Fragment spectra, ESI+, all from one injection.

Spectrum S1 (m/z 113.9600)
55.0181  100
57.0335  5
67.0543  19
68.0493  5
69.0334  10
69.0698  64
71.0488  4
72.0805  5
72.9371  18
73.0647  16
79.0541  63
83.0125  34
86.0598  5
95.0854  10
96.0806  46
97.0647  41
Unassigned. Elutes at 2.3 min.

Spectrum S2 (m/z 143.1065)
55.0180  12 C3H3O+ (C5H12O lost)
55.0545  68 C4H7+ (C4H8O2 lost)
57.0701  22 C4H9+ (C4H6O2 lost)
59.0492  8 C3H7O+ (C5H8O lost)
60.0444  8
67.0542  9 C5H7+ (C3H8O2 lost)
69.0333  15 C4H5O+ (C4H10O lost)
69.0446  10
69.0697  28 C5H9+ (C3H6O2 lost)
71.0491  100 C4H7O+ (C4H8O lost)
73.0645  9 C4H9O+ (C4H6O lost)
79.0540  15 C6H7+ (C2H8O2 lost)
81.0697  33 C6H9+ (C2H6O2 lost)
83.0126  10
83.0489  33 C5H7O+ (C3H8O lost)
83.0853  45 C6H11+ (C2H4O2 lost)
84.9596  88
85.0648  54 C5H9O+ (C3H6O lost)
97.0648  36 C6H9O+ (C2H6O lost)
97.1012  79 C7H13+ (CH2O2 lost)
98.0599  13
107.0853  94 C8H11+ (2 H2O lost)
108.0883  6
111.0439  8
125.0233  32
125.0597  12
125.0960  68 C8H13O+ (H2O lost)
143.1064  51 C8H15O2+ (precursor)
C8H15O2+; most likely C8H14O2 as [M+H]+. No structure assigned. Elutes at 2.4 min.

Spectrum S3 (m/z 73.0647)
50.1231  10
51.9124  8
55.0544  42 C4H7+ (H2O lost)
57.0336  10 C3H5O+ (CH4 lost)
64.4385  10
73.0648  100 C4H9O+ (precursor)
C4H9O+; most likely C4H8O as [M+H]+. No structure assigned. Elutes at 2.4 min.
Ranked candidates for C4H8O [M+H]+: 2-methylpropanal, CC(C)C=O 0.24; Butanone, CCC(C)=O 0.21; Tetrahydrofuran, C1CCOC1 0.13; something else 0.42

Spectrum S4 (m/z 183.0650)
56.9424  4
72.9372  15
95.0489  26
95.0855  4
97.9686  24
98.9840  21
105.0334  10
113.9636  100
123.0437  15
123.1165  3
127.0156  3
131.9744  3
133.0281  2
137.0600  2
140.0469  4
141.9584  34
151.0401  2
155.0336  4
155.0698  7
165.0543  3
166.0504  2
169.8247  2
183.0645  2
C9H11O4+; most likely C9H10O4 as [M+H]+. No structure assigned. Much of the strong signal is not assigned to this ion. Elutes at 2.4 min.

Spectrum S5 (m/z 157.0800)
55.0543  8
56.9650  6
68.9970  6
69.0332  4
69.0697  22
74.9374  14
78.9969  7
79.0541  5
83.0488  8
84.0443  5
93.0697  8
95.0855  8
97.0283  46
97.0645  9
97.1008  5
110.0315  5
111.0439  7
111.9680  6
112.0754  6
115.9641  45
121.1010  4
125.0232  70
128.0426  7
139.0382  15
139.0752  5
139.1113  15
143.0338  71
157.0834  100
By mass alone: 97.1008 C7H13+, 95.0855 C7H11+, 93.0697 C7H9+, 79.0541 C6H7+, 69.0697 C5H9+, 55.0543 C4H7+. Elutes at 2.4 min.

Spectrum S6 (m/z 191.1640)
57.0699  18 C4H9+ (C6H14O3 lost)
59.0493  100 C3H7O+ (C7H16O2 lost)
105.9628  25
107.0489  6
125.9641  3
131.9298  33
135.0440  16
149.0232  6
149.9526  8
174.0547  5
C10H23O3+; most likely C10H22O3 as [M+H]+. No structure assigned. Class: Organooxygen compounds. Elutes at 2.5 min.
Ranked candidates for C10H22O3 [M+H]+: 1-(1-butoxypropan-2-yloxy)propan-2-ol, CCCCOCC(C)OCC(C)O 0.18; 2-(2-butoxypropoxy)propan-1-ol, CCCCOC(C)COC(C)CO 0.05; something else 0.77

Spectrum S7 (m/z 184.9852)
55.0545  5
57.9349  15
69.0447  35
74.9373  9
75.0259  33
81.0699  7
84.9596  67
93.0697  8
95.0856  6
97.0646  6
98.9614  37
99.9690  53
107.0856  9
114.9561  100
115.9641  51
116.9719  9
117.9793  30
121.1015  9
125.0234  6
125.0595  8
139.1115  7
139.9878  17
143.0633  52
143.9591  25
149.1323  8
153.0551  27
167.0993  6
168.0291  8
Likely inorganic or metal-containing ion. Elutes at 2.5 min.

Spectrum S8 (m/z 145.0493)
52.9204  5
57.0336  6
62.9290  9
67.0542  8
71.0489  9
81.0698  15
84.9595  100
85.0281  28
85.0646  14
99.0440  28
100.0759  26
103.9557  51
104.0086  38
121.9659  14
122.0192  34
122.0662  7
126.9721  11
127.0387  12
Ion formula probably C6H9O4+. Much of the strong signal is not assigned to this ion. Elutes at 2.5 min.

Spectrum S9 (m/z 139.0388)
56.9648  5
65.0387  42 C5H5+ (C2H2O3 lost)
83.0490  5 C5H7O+ (C2O2 lost)
84.9595  5
93.0334  55 C6H5O+ (CH2O2 lost)
93.0698  4
97.0646  3
98.9613  7
111.0440  100 C6H7O2+ (CO lost)
112.0391  23
112.0472  5
116.9716  5
121.0282  7 C7H5O2+ (H2O lost)
121.1005  4
122.0236  9
139.0388  55 C7H7O3+ (precursor)
Tentatively 3,4-Dihydroxybenzaldehyde, O=Cc1ccc(O)c(O)c1 (C7H6O3, [M+H]+). Elutes at 2.5 min.
Ranked candidates for C7H6O3 [M+H]+: 3,4-Dihydroxybenzaldehyde, O=Cc1ccc(O)c(O)c1 0.60; 2,3-Dihydroxybenzaldehyde, O=Cc1cccc(O)c1O 0.06; 2,5-Dihydroxybenzaldehyde, O=Cc1cc(O)ccc1O 0.04; something else 0.30

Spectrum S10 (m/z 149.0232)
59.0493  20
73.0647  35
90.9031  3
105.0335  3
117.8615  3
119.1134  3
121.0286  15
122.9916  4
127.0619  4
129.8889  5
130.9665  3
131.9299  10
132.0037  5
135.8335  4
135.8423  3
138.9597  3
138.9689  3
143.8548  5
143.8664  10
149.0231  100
Ion formula probably C8H5O3+. This scan alone may not settle the call. Elutes at 2.5 min.

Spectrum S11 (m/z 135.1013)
59.0492  4 C3H7O+ (C3H8O2 lost)
67.8978  5
68.9979  9
73.0646  100 C4H9O+ (C2H6O2 lost)
74.9189  6
89.0594  23 C4H9O2+ (C2H6O lost)
89.8824  7
90.9601  3
98.0909  3
100.0058  3
107.0489  5
109.9133  3
122.0174  3
126.0387  3
C6H15O3+; most likely C6H14O3 as [M+H]+. No structure assigned. This scan alone may not settle the call. Elutes at 2.5 min.
Ranked candidates for C6H14O3 [M+H]+: 2-(2-Ethoxyethoxy)ethanol, CCOCCOCCO 0.31; something else 0.69

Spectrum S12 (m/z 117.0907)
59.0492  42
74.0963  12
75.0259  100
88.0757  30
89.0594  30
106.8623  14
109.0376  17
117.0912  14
Ion formula C6H13O2+; adduct and structure open. This scan alone may not settle the call. Elutes at 2.5 min.

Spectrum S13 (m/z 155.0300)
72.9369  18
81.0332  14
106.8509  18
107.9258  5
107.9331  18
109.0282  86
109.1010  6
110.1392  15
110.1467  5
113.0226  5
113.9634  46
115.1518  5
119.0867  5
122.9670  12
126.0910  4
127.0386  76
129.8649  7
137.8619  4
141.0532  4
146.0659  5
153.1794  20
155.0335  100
By mass alone: 113.0226 C5H5O3+. Elutes at 2.5 min.

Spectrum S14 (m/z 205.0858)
55.9347  3
57.0700  12 C4H9+ (C8H4O3 lost)
73.9449  3
85.0284  3
87.0435  2
105.9345  4
109.0286  3
109.1011  2
113.0234  4
113.9634  3
116.9520  4
117.0905  3
128.9509  15
135.0442  3
135.9457  4
141.0173  3
141.9586  3
145.9297  15
149.0233  100 C8H5O3+ (C4H8 lost)
150.0272  3
163.9398  18
169.0136  3
177.1446  2
Tentatively Monobutyl phthalate, CCCCOC(=O)c1ccccc1C(=O)O (C12H14O4, [M+H-H2O]+). Class: Benzene and substituted derivatives. Elutes at 2.6 min.
Ranked candidates for C12H14O4 [M+H-H2O]+: Monobutyl phthalate, CCCCOC(=O)c1ccccc1C(=O)O 0.59; something else 0.41

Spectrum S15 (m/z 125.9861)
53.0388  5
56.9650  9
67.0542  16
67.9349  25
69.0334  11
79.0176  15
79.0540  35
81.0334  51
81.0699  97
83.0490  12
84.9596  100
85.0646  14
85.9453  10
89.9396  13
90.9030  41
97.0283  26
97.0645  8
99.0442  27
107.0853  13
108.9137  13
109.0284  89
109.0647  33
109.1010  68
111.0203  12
By mass alone: 79.0176 C5H3O+. Elutes at 2.6 min.

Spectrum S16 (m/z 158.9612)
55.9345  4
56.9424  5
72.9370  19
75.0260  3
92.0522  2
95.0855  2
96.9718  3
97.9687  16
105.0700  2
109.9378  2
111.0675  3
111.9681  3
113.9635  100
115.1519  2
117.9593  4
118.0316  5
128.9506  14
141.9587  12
Likely inorganic or metal-containing ion. Elutes at 2.6 min.

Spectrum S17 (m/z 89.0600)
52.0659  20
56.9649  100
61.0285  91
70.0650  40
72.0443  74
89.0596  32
Neutral losses: C2H4 to 61.0285. By mass alone: 61.0285 C2H5O2+. Elutes at 2.6 min.

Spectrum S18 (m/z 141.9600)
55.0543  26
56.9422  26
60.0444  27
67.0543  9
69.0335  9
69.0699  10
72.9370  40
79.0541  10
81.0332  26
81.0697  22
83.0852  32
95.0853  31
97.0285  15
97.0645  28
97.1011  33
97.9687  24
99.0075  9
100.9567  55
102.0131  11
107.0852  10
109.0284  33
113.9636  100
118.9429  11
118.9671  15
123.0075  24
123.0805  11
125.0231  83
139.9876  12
Unassigned. Elutes at 2.6 min.

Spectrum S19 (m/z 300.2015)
89.0596  100 C4H9O2+
95.0125  7 C5H3O2+
97.0282  6 C5H5O2+
128.8929  5
129.1018  9
133.0857  51 C6H13O3+ (C6H17NO4 lost)
137.0231  62
155.0335  8
283.1735  5
Tentatively Hexaethylene glycol, OCCOCCOCCOCCOCCOCCO (C12H26O7, [M+NH4]+). Elutes at 2.6 min.
Ranked candidates for C12H26O7 [M+NH4]+: Hexaethylene glycol, OCCOCCOCCOCCOCCOCCO 0.61; something else 0.39

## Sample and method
Organisms in the study include: Bacteria, Fungi
Instrument: Q Exactive Plus
Preparation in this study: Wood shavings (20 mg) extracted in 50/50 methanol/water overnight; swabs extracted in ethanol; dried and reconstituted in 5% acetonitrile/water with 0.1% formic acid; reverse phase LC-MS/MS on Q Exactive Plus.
Method: reverse phase LC-MS/MS, Q Exactive Plus
Extract: 50% methanol soak
Material: wood shavings extract
Study: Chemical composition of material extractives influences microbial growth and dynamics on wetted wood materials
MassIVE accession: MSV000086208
